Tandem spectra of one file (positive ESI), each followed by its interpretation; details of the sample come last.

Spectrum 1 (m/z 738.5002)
strong (>30%): 81.070 [C6H9+] 83.086 [C6H11+] 95.085 [C7H11+] 97.065 [C6H9O+] 99.044 [C5H7O2+] 101.060 [C5H9O2+] 107.085 [C8H11+] 109.101 [C8H13+] 111.080 [C7H11O+] 113.060 [C6H9O2+] 121.101 123.080 123.117 202.078 313.274 [C19H37O3+]
medium (5-30%): 97.101 [C7H13+] 99.080 [C6H11O+] 109.065 [C7H9O+] 115.075 [C6H11O2+] 123.042 125.096 133.101 [C10H13+] 135.117 [C10H15+] 137.096 151.112 [C10H15O+] 179.107 [C11H15O2+] 314.277 541.409 [C31H57O7+]
ID: C37H72NO13+; most likely C37H68O13 as [M+NH4]+. No structure assigned. This scan alone may not settle the call. Estimated probability 0.88. Retention 659 s.

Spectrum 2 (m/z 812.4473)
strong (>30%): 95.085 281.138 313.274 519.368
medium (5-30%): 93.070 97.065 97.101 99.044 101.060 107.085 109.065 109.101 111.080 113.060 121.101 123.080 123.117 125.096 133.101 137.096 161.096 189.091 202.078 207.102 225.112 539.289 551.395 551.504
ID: By mass alone: 133.101 C10H13+, 113.060 C6H9O2+, 111.080 C7H11O+, 109.101 C8H13+, 109.065 C7H9O+, 107.085 C8H11+, 101.060 C5H9O2+, 99.044 C5H7O2+, 97.101 C7H13+, 97.065 C6H9O+, 95.085 C7H11+, 93.070 C7H9+. Retention 662 s.

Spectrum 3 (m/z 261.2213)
strong (>30%): 95.086 [C7H11+] 107.085 [C8H11+] 121.101 123.080 202.078 243.211 [C18H27+] 261.221 [precursor]
medium (5-30%): 67.054 [C5H7+] 81.070 [C6H9+] 93.070 [C7H9+] 97.065 [C6H9O+] 109.065 [C7H9O+] 109.101 [C8H13+] 119.085 [C9H11+] 123.117 133.101 [C10H13+] 135.117 [C10H15+] 137.096 145.101 [C11H13+] 147.117 [C11H15+] 149.096 [C10H13O+] 149.132 [C11H17+] 159.117 [C12H15+] 163.112 [C11H15O+] 173.132 [C13H17+] 187.148 [C14H19+] 203.143 [C14H19O+] 203.179 [C15H23+]
ID: Composition C18H29O+; not identified further. Estimated probability 1.00. Retention 664 s.

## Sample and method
Source given for the study: environmental samples
Extract: PPL solid-phase extraction
Method: laboratory 19
Material: algae extract
Title: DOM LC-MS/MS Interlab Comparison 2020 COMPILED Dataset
